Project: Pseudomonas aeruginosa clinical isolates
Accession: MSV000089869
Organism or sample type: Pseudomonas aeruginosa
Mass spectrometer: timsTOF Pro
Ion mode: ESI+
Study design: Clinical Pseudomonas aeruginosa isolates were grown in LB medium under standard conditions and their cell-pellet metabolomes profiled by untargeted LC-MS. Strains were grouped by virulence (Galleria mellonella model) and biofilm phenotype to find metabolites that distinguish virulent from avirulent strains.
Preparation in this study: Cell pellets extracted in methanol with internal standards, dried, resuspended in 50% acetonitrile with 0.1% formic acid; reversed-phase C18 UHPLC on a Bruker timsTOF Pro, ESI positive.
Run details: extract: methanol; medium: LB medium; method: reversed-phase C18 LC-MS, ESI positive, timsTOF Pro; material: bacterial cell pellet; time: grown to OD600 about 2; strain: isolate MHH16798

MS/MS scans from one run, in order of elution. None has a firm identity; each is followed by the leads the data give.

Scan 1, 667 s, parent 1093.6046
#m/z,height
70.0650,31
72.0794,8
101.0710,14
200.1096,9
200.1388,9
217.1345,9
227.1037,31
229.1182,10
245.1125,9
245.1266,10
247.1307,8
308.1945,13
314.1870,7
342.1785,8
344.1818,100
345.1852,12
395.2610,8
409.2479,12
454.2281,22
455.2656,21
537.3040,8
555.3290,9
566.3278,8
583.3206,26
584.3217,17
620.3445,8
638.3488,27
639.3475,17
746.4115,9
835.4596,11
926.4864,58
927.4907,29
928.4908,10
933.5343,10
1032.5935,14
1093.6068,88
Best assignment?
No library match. No formula scored well. Low-mass fragments fit 101.0710 C4H9N2O+, 70.0650 C4H8N+.

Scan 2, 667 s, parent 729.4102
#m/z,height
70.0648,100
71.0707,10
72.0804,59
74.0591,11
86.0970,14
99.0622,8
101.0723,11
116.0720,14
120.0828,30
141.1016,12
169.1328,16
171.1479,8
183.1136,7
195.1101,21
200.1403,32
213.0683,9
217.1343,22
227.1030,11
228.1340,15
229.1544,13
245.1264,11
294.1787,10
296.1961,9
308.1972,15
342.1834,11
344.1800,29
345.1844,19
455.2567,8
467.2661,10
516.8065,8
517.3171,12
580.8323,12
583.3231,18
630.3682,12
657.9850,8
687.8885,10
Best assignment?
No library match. No formula scored well. Low-mass fragments fit 86.0970 C5H12N+, 72.0804 C4H10N+, 70.0648 C4H8N+.

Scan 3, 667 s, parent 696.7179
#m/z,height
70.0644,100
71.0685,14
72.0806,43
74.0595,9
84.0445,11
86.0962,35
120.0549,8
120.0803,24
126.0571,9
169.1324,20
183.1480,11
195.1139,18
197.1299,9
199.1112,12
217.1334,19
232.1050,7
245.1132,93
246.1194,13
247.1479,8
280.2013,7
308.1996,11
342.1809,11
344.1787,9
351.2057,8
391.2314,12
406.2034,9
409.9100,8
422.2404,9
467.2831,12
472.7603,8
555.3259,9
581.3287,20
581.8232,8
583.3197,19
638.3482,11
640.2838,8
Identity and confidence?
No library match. No formula scored well. Low-mass fragments fit 120.0803 C8H10N+, 86.0962 C5H12N+, 84.0445 C4H6NO+, 74.0595 C3H8NO+, 72.0806 C4H10N+.

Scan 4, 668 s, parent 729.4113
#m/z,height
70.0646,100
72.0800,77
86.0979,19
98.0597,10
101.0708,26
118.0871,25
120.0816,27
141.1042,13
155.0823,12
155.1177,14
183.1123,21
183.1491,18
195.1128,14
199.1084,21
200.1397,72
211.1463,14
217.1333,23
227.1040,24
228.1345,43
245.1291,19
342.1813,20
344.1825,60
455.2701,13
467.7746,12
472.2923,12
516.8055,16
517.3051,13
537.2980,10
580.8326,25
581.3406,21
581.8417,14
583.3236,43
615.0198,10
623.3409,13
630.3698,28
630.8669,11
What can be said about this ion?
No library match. No formula scored well. Low-mass fragments fit 155.1177 C8H15N2O+, 101.0708 C4H9N2O+, 98.0597 C5H8NO+, 70.0646 C4H8N+.

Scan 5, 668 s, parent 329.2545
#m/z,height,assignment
55.0521,4,
57.0703,5,C4H9+
60.0567,11,
69.0683,5,
70.0645,100,C4H8N+
71.0837,4,
72.0801,10,C4H10N+
85.1009,11,C6H13+
97.0762,9,C5H9N2+
111.9862,4,
112.0871,34,C5H10N3+
113.0705,7,C5H9N2O+
113.0878,4,
114.1024,11,C5H12N3+
115.0869,15,C5H11N2O+
116.0471,4,
116.0707,34,C5H10NO2+
130.0971,14,C5H12N3O+ (loss of C11H21NO2)
144.0449,12,C9H6NO+ (loss of C7H27N3O2)
154.1578,7,
155.1452,6,
157.1114,4,
158.0931,92,C6H12N3O2+ (loss of C10H21NO)
159.1004,4,
160.0427,5,
172.1714,7,
175.1182,51,C6H15N4O2+ (loss of C10H18O)
207.1934,4,
224.2013,7,C14H26NO+ (loss of C2H7N3O2)
226.2161,7,C14H28NO+ (loss of C2H5N3O2)
269.2199,10,
270.2076,37,
271.2118,8,
312.2278,26,C16H30N3O3+ (loss of NH3)
313.2336,8,
329.2546,71,C16H33N4O3+ precursor
Annotation?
[M+H]+ of C16H32N4O3; a weak lead is C10:0 N-Acyl Arginine, CCCCCCCCCC(=O)NC(CCCNC(=N)N)C(=O)O or something close to it. The candidate was generated in silico. Likely class: Carboxylic acids and derivatives.
Structure candidates for C16H32N4O3 [M+H]+, most likely first: C10:0 N-Acyl Arginine, CCCCCCCCCC(=O)NC(CCCNC(=N)N)C(=O)O (in silico), p=0.78 | not listed, p=0.22

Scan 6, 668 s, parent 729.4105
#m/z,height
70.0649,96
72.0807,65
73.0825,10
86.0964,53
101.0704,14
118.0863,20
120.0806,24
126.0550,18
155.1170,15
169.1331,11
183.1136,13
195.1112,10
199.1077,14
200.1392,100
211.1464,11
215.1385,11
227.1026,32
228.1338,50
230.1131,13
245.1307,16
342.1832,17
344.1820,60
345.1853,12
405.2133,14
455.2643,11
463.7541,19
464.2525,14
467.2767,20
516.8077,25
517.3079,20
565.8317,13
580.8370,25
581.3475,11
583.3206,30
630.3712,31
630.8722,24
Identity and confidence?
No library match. No formula scored well. Low-mass fragments fit 126.0550 C6H8NO2+, 120.0806 C8H10N+, 118.0863 C5H12NO2+, 101.0704 C4H9N2O+, 86.0964 C5H12N+, 72.0807 C4H10N+, 70.0649 C4H8N+.

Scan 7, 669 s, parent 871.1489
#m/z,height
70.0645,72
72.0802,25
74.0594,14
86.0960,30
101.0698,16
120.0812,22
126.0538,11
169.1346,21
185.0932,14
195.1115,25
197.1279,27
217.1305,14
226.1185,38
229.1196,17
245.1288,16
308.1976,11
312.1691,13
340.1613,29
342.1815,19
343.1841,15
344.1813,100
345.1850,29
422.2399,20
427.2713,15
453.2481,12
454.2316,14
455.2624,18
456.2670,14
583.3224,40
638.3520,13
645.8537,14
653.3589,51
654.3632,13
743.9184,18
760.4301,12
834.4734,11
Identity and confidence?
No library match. No formula scored well. Low-mass fragments fit 120.0812 C8H10N+, 86.0960 C5H12N+.

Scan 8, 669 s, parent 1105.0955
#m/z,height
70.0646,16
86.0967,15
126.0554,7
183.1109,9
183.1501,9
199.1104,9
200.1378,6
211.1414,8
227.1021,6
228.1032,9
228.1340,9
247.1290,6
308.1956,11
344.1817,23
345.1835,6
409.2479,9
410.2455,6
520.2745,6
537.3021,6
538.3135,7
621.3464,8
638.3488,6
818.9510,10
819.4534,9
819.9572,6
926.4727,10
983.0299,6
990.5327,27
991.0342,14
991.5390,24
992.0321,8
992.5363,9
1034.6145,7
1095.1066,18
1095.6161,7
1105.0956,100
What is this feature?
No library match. No formula scored well. Low-mass fragments fit 126.0554 C6H8NO2+, 86.0967 C5H12N+, 70.0646 C4H8N+.

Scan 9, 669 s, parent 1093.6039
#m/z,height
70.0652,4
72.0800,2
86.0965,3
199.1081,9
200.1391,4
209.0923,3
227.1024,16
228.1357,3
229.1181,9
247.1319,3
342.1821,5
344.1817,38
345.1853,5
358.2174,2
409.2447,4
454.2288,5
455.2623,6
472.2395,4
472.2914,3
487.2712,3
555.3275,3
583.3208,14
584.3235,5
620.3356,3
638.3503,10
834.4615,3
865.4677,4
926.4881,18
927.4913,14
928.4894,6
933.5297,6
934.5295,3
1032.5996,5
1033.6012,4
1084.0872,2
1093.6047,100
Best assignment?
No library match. No formula scored well. Low-mass fragments fit 86.0965 C5H12N+, 70.0652 C4H8N+.

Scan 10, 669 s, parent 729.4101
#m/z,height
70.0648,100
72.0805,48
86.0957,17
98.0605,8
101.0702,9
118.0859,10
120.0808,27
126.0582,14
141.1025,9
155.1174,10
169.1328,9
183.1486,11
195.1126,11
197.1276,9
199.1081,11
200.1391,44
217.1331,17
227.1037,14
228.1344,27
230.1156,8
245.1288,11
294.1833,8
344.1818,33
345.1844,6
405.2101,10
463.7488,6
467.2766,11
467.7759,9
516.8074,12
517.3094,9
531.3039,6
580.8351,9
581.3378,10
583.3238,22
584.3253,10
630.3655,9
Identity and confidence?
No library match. No formula scored well. Low-mass fragments fit 141.1025 C7H13N2O+, 120.0808 C8H10N+, 118.0859 C5H12NO2+, 98.0605 C5H8NO+, 72.0805 C4H10N+, 70.0648 C4H8N+.

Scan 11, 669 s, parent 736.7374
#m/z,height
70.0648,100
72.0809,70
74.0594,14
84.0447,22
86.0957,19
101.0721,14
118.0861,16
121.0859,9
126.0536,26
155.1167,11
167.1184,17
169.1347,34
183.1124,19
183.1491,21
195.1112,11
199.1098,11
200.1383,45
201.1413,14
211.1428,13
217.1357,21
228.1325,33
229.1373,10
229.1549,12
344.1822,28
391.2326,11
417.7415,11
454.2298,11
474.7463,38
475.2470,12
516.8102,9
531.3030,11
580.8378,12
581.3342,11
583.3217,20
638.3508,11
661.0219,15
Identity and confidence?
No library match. No formula scored well. Low-mass fragments fit 167.1184 C9H15N2O+, 121.0859 C5H13O3+, 118.0861 C5H12NO2+, 84.0447 C4H6NO+, 72.0809 C4H10N+, 70.0648 C4H8N+.

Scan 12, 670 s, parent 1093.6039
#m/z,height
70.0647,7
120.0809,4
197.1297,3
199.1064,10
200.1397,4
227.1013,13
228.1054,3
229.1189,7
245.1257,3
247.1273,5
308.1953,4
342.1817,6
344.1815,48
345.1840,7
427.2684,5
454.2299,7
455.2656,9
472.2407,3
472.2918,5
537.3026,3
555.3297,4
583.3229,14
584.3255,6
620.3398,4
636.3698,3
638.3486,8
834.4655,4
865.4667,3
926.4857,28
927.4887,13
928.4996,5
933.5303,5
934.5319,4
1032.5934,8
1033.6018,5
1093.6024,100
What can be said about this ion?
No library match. No formula scored well. Low-mass fragments fit 120.0809 C8H10N+, 70.0647 C4H8N+.

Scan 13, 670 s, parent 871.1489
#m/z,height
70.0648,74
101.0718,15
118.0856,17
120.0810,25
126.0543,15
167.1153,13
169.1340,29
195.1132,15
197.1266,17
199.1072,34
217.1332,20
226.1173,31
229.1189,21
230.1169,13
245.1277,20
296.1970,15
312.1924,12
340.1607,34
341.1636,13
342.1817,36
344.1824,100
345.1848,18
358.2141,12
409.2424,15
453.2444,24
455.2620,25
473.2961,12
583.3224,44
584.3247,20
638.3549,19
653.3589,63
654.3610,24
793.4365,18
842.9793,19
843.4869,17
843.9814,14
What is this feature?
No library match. No formula scored well. Low-mass fragments fit 169.1340 C9H17N2O+, 120.0810 C8H10N+, 70.0648 C4H8N+.

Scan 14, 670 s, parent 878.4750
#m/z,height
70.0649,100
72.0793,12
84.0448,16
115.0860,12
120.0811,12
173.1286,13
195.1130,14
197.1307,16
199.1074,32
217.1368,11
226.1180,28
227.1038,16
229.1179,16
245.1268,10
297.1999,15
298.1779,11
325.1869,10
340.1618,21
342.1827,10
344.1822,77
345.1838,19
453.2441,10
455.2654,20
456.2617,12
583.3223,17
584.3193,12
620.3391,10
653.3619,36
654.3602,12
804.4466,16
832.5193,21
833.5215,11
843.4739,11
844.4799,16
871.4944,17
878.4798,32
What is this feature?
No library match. No formula scored well. Low-mass fragments fit 173.1286 C8H17N2O2+, 120.0811 C8H10N+, 84.0448 C4H6NO+, 70.0649 C4H8N+.

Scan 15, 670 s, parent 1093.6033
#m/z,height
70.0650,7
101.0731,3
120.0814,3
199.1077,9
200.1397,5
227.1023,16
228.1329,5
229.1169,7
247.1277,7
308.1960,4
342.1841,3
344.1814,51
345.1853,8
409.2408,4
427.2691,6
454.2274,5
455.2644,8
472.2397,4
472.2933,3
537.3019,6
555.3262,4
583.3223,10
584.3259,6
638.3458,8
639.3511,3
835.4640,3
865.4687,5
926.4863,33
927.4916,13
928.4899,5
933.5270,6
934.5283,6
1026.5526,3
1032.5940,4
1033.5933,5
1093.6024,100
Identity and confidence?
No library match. No formula scored well. Low-mass fragments fit 120.0814 C8H10N+, 70.0650 C4H8N+.

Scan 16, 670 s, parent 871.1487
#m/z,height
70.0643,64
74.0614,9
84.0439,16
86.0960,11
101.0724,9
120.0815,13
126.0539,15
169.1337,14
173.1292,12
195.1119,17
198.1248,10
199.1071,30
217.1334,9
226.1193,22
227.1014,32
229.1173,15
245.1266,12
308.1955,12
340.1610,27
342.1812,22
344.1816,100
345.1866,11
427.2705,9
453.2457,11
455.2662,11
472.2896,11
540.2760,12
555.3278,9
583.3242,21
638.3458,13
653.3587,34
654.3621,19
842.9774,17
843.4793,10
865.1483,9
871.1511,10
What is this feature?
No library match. No formula scored well. Low-mass fragments fit 169.1337 C9H17N2O+, 86.0960 C5H12N+, 84.0439 C4H6NO+.
